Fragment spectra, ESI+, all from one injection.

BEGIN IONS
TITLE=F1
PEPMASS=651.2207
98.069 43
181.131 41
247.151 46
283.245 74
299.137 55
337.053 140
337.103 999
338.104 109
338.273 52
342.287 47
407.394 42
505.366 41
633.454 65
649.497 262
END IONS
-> Composition C36H36NaO10+; not identified further. This scan alone may not settle the call. Eluted at 8.9 min.

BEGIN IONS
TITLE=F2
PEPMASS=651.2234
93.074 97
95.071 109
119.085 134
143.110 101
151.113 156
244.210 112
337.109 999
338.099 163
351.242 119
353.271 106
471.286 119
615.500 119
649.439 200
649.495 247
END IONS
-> Composition C36H36NaO10+; not identified further. This scan alone may not settle the call. Eluted at 9.0 min.
Assigned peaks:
  119.085 = C9H11+
  151.113 = C10H15O+

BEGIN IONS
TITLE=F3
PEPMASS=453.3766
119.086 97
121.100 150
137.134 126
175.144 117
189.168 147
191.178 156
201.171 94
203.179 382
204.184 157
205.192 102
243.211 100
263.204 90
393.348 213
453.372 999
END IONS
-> Ion formula probably C31H49O2+. This scan alone may not settle the call. Eluted at 9.0 min.
Assigned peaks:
  119.086 = C9H11+
  121.100 = C9H13+
  137.134 = C10H17+
  191.178 = C14H23+
  203.179 = C15H23+
  243.211 = C18H27+
  263.204 = C17H27O2+
  393.348 = C29H45+ (C2H4O2 lost)
  453.372 = C31H49O2+ precursor
Structure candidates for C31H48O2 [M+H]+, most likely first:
  COC(=O)C12CCC(C)(C)CC1C1=CCC3C4(C)CCC(=C(C)C)C4CCC3(C)C1(C)CC2: 16%
  COC(=O)C12CCC(C)(C)CC1C1=CCC3C4(C)CC=CC(C)(C)C4CCC3(C)C1(C)CC2: 11%
  COC(=O)C12CCC(C)(C)CC1C1=CCC3C4(C)CCC(C)C(C)=C4CCC3(C)C1(C)CC2: 4%
  COC(=O)C12CCC(C)(C)CC1C1=CCC3C4(C)CC=C(C(C)C)C4CCC3(C)C1(C)CC2: 3%
  something else: 66%

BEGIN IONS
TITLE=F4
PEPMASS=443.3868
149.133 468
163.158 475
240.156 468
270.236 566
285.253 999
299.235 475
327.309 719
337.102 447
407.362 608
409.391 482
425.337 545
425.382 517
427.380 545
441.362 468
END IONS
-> Ion formula probably C30H51O2+. Some main peaks are unassigned, so the spectrum may be mixed. Eluted at 9.0 min.

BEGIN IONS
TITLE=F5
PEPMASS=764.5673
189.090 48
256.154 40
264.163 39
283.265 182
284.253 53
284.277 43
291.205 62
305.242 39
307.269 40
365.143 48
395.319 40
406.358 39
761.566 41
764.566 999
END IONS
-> A weak lead: HexCer 36:2;O3, C42H79NO9, [M+Na]+. This ion alone may not settle the call. Eluted at 9.0 min.
Assigned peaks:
  283.265 = C18H35O2+
  305.242 = C18H34NaO2+
  764.566 = C42H79NNaO9+ precursor

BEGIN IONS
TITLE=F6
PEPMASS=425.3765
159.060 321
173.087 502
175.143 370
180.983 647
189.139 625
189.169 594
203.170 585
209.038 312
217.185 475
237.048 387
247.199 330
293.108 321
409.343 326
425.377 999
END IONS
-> Ion formula probably C30H49O+. This scan alone may not settle the call. Some main peaks are unassigned, so the spectrum may be mixed. Eluted at 9.0 min.

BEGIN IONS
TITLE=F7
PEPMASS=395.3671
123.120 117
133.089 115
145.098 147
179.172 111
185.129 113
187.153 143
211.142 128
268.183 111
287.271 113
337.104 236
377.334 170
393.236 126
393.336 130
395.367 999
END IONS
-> Ion formula probably C29H47+. This scan alone may not settle the call. Some main peaks are unassigned, so the spectrum may be mixed. Eluted at 9.0 min.

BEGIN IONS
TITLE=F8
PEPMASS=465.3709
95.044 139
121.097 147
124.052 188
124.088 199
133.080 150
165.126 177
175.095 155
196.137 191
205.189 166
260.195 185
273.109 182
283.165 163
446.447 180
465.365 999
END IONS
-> Ion formula probably C30H50NaO2+. This ion alone may not settle the call. Eluted at 9.0 min.

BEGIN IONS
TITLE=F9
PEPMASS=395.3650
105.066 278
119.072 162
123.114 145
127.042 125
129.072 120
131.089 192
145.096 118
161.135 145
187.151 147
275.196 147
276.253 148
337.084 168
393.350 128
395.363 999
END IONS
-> Ion formula probably C29H47+. This scan alone may not settle the call. Some main peaks are unassigned, so the spectrum may be mixed. Eluted at 9.1 min.

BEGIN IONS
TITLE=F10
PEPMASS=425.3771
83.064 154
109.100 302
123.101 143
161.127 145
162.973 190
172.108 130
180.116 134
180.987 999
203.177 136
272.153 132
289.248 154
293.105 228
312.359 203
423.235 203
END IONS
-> Ion formula probably C30H49O+. This scan alone may not settle the call. Some main peaks are unassigned, so the spectrum may be mixed. Eluted at 9.1 min.

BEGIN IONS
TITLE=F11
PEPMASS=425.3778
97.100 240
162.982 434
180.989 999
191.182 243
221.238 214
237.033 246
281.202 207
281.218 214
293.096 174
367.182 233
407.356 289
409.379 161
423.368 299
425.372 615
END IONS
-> Low-mass fragments fit 97.100 C7H13+. Eluted at 9.1 min.

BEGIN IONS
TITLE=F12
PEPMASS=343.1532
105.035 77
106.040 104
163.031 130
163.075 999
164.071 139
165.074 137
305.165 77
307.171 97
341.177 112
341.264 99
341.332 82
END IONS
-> Likely Di(propylene glycol) dibenzoate, CC(COCC(C)OC(=O)c1ccccc1)OC(=O)c1ccccc1 (C20H22O5, [M+H]+). This scan alone may not settle the call. Eluted at 9.2 min.
Assigned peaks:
  105.035 = C7H5O+ benzoyl
  163.075 = C10H11O2+ from *CC(C)OC(=O)c1ccccc1
Structure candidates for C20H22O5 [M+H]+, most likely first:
  Di(propylene glycol) dibenzoate, CC(COCC(C)OC(=O)c1ccccc1)OC(=O)c1ccccc1: 78%
  3-(3-benzoyloxypropoxy)propyl benzoate, O=C(OCCCOCCCOC(=O)c1ccccc1)c1ccccc1: 4%
  2-(2-benzoyloxypropoxy)propyl benzoate, CC(COC(=O)c1ccccc1)OCC(C)OC(=O)c1ccccc1: 3%
  something else: 15%

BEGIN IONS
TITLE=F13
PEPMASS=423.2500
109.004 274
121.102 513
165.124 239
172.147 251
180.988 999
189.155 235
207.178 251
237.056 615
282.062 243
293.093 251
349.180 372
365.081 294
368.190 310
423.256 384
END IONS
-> Likely formula C20H39O7P ([M+H]+, ion C20H40O7P+). Eluted at 9.2 min.

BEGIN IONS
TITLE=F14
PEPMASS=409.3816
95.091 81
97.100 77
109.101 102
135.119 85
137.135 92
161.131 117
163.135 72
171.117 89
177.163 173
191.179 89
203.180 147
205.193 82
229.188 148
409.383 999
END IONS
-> Ion formula probably C30H49+. This ion alone may not settle the call. Eluted at 9.2 min.

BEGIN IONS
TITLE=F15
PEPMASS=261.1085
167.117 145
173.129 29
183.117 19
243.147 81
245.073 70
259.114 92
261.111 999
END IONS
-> Composition C13H18NaO4+; not identified further. This ion alone may not settle the call. Eluted at 9.2 min.

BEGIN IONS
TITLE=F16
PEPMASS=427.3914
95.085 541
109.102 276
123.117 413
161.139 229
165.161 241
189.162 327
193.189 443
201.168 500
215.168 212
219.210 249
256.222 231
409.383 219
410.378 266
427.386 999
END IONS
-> Losses from the precursor: H2O to 409.383. Low-mass fragments fit 161.139 C6H17N4O+, 109.102 C8H13+. Eluted at 9.2 min.

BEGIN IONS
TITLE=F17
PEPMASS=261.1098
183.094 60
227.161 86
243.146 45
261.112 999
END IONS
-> Composition C13H18NaO4+; not identified further. This ion alone may not settle the call. Eluted at 9.2 min.

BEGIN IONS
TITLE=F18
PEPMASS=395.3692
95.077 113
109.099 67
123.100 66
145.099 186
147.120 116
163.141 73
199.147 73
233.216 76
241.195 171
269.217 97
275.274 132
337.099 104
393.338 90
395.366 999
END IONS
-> Ion formula probably C29H47+. This scan alone may not settle the call. Eluted at 9.3 min.

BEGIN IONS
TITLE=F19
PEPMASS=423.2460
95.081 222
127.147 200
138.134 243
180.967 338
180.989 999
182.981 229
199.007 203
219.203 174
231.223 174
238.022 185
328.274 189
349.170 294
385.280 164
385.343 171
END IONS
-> Ion formula probably C20H40O7P+. This scan alone may not settle the call. Some main peaks are unassigned, so the spectrum may be mixed. Eluted at 9.4 min.

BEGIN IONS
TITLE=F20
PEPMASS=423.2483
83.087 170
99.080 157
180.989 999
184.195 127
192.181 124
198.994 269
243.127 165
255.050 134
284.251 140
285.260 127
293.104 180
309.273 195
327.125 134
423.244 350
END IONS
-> Ion formula probably C20H40O7P+. This scan alone may not settle the call. Eluted at 9.4 min.

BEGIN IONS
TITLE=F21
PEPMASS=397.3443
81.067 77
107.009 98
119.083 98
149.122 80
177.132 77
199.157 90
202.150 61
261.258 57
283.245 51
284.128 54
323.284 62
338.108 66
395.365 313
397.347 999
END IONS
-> Ion formula probably C28H45O+. This scan alone may not settle the call. Eluted at 9.4 min.

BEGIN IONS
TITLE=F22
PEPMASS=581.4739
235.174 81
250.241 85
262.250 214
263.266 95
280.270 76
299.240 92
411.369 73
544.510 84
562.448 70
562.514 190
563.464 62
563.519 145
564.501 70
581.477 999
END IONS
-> Losses from the precursor: H2O to 563.464. Eluted at 9.6 min.

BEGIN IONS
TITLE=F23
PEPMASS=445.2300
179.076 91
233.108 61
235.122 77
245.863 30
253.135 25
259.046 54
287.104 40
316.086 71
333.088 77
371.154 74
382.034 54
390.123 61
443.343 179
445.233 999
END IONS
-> Ion formula probably C20H39NaO7P+. This scan alone may not settle the call. Eluted at 9.9 min.

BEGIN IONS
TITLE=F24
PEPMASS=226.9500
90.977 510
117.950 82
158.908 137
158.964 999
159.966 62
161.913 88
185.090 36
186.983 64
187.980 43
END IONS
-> Likely inorganic or metal-containing ion. Eluted at 9.9 min.

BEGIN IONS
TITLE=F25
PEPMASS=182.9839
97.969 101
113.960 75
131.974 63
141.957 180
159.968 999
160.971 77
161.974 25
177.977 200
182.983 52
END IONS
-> Likely inorganic or metal-containing ion. Eluted at 10.0 min.

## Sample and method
Species: Homo sapiens
Instrument: maXis
Extract: 80% methanol
Method: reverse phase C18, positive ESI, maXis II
Clinical group: deceased
Treatment: decomposition of donor body outdoors
Material: skin swab
Data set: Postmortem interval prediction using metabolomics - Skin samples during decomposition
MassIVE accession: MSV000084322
